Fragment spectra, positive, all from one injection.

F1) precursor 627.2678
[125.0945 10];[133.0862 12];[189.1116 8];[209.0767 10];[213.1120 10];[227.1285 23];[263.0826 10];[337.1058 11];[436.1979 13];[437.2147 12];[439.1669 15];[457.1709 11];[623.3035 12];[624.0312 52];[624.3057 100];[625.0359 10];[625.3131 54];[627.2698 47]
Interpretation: Best ion formula, uncertain: C36H39N2O8+. This ion alone may not settle the call. Some main peaks are unassigned, so the spectrum may be mixed. tR 5.7 min.

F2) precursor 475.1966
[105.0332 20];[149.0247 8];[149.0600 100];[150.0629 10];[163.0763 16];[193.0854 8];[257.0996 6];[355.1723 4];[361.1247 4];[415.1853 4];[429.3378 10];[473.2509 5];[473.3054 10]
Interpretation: C25H31O9+; most likely C25H30O9 as [M+H]+. No structure assigned. Class: Benzene and substituted derivatives. This ion alone may not settle the call. (p = 0.84). tR 5.7 min.
Peak formulas, by exact mass: 361.1247 C19H21O7+; 193.0854 C11H13O3+; 163.0763 C10H11O2+; 149.0600 C9H9O2+; 149.0247 C8H5O3+; 105.0332 C7H5O+

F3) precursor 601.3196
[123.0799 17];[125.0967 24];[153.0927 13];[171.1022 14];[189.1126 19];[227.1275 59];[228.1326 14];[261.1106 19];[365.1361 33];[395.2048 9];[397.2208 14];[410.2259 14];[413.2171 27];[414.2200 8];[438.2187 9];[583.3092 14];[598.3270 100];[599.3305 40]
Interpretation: C30H49O12+; most likely C30H48O12 as [M+H]+. No structure assigned. A better scan would help confirm this. (p = 0.85). tR 5.7 min.
Peak formulas, by exact mass: 583.3092 C30H47O11+ (loss of H2O); 413.2171 C21H33O8+; 397.2208 C21H33O7+; 395.2048 C21H31O7+; 261.1106 C15H17O4+; 227.1275 C12H19O4+; 189.1126 C9H17O4+; 171.1022 C9H15O3+; 153.0927 C9H13O2+; 125.0967 C8H13O+; 123.0799 C8H11O+

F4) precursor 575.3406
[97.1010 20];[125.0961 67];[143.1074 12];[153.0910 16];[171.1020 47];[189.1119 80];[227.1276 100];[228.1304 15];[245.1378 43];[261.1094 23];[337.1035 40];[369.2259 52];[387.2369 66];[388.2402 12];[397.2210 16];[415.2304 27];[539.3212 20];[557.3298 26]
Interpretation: Best ion formula, uncertain: C29H51O11+. tR 5.7 min.
Peak formulas, by exact mass: 557.3298 C29H49O10+ (loss of H2O); 539.3212 C29H47O9+ (loss of 2 H2O); 415.2304 C21H35O8+; 397.2210 C21H33O7+; 387.2369 C20H35O7+; 369.2259 C20H33O6+; 245.1378 C12H21O5+; 227.1276 C12H19O4+; 189.1119 C9H17O4+; 171.1020 C9H15O3+; 153.0910 C9H13O2+; 143.1074 C8H15O2+; 125.0961 C8H13O+; 97.1010 C7H13+

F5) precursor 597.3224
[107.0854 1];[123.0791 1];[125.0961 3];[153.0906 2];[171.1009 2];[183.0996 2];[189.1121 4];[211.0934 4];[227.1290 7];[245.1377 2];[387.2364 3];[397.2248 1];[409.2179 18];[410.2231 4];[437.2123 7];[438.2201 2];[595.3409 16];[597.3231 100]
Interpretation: Best ion formula, uncertain: C29H50NaO11+. tR 5.7 min.
Peak formulas, by exact mass: 597.3231 precursor; 437.2123 C21H34NaO8+; 409.2179 C20H34NaO7+; 227.1290 C12H19O4+; 211.0934 C9H16NaO4+; 189.1121 C9H17O4+; 183.0996 C8H16NaO3+; 125.0961 C8H13O+; 107.0854 C8H11+

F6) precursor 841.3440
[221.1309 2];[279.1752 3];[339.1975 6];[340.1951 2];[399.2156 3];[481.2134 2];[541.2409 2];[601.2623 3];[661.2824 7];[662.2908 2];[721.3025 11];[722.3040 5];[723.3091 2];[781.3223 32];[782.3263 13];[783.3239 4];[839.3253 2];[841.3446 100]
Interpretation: Losses from the precursor: C2H4O2 to 781.3223, C6H12O6 to 661.2824. tR 5.7 min.

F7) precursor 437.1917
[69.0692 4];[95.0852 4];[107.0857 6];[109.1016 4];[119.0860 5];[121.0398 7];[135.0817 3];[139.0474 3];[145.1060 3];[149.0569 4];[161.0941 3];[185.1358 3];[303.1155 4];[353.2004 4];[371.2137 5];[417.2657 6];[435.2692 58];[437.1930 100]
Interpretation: Best ion formula, uncertain: C24H30NaO6+. A better scan would help confirm this. tR 5.8 min.

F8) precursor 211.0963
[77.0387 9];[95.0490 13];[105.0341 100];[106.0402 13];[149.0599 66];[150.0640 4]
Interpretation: Likely 2-(2-Hydroxyethoxy)ethyl benzoate, O=C(OCCOCCO)c1ccccc1 (C11H14O4, [M+H]+). (p = 0.75). tR 5.8 min.
Possible structures for C11H14O4 [M+H]+ (probability): 2-(2-Hydroxyethoxy)ethyl benzoate, O=C(OCCOCCO)c1ccccc1 (75%); something else (25%)
Peak formulas, by exact mass: 149.0599 C9H9O2+ (loss of C2H6O2); 105.0341 C7H5O+ benzoyl; 95.0490 C6H7O+; 77.0387 C6H5+ phenyl

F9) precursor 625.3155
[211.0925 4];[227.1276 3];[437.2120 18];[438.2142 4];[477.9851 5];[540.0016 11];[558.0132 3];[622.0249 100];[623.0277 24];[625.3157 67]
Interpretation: Best ion formula, uncertain: C30H50NaO12+. A better scan would help confirm this. Some main peaks are unassigned, so the spectrum may be mixed. tR 5.8 min.

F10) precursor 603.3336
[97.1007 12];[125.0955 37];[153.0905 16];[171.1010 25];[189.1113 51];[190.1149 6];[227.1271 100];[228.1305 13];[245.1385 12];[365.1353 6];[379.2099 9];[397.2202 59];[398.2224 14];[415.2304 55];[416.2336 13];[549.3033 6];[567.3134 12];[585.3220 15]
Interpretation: Best ion formula, uncertain: C30H51O12+. tR 5.8 min.
Peak formulas, by exact mass: 585.3220 C30H49O11+ (loss of H2O); 567.3134 C30H47O10+ (loss of 2 H2O); 549.3033 C30H45O9+ (loss of 3 H2O); 415.2304 C21H35O8+; 397.2202 C21H33O7+; 379.2099 C21H31O6+; 245.1385 C12H21O5+; 227.1271 C12H19O4+; 189.1113 C9H17O4+; 171.1010 C9H15O3+; 153.0905 C9H13O2+; 125.0955 C8H13O+; 97.1007 C7H13+

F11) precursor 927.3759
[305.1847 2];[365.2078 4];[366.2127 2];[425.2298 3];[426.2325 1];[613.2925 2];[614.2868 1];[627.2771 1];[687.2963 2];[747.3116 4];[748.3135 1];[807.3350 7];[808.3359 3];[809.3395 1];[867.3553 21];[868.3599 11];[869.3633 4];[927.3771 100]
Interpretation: Losses from the precursor: C2H4O2 to 867.3553, C6H12O6 to 747.3116. tR 5.9 min.

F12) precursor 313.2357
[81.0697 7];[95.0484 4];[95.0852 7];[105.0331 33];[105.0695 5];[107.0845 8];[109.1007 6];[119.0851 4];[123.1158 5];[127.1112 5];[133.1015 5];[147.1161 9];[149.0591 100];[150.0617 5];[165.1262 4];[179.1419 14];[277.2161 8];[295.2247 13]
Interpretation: Composition C18H33O4+; not identified further. A better scan would help confirm this. (p = 0.95). tR 5.9 min.
Peak formulas, by exact mass: 295.2247 C18H31O3+ (loss of H2O); 277.2161 C18H29O2+ (loss of 2 H2O); 179.1419 C12H19O+; 149.0591 C9H9O2+; 147.1161 C11H15+; 133.1015 C10H13+; 127.1112 C8H15O+; 123.1158 C9H15+; 119.0851 C9H11+; 109.1007 C8H13+; 107.0845 C8H11+; 105.0695 C8H9+; 105.0331 C7H5O+; 95.0852 C7H11+; 81.0697 C6H9+

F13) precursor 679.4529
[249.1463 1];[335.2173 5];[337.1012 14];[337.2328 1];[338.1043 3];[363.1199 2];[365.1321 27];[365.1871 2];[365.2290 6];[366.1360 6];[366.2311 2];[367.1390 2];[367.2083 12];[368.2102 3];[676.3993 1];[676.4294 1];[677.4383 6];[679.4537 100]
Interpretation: Tentative formulas, best first: C35H68O10P+ (score 0.09, explains 97%). tR 5.9 min.

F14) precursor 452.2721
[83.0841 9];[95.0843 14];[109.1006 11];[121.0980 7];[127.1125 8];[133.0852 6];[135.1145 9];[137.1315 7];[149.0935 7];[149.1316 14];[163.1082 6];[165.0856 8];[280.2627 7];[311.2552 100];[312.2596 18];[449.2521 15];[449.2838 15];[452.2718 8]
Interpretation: Composition C21H43NO7P+; not identified further. Class: Glycerophospholipids. A better scan would help confirm this. (p = 0.90). tR 6.0 min.
Peak formulas, by exact mass: 311.2552 C19H35O3+; 280.2627 C18H34NO+; 149.1316 C11H17+; 137.1315 C10H17+; 133.0852 C6H13O3+; 127.1125 C8H15O+; 109.1006 C8H13+; 95.0843 C7H11+; 83.0841 C6H11+

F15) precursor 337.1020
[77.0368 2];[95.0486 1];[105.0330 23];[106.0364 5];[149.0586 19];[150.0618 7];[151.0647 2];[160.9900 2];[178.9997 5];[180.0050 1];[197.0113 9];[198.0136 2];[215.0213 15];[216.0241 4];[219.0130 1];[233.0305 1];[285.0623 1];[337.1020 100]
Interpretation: Likely Diethylene glycol dibenzoate, O=C(OCCOCCOC(=O)c1ccccc1)c1ccccc1 (C18H18O5, [M+Na]+). (p = 0.88). tR 6.0 min.
Possible structures for C18H18O5 [M+Na]+ (probability): Diethylene glycol dibenzoate, O=C(OCCOCCOC(=O)c1ccccc1)c1ccccc1 (88%); something else (12%)

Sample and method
Source: Homo sapiens
Acquired on: maXis
Preparation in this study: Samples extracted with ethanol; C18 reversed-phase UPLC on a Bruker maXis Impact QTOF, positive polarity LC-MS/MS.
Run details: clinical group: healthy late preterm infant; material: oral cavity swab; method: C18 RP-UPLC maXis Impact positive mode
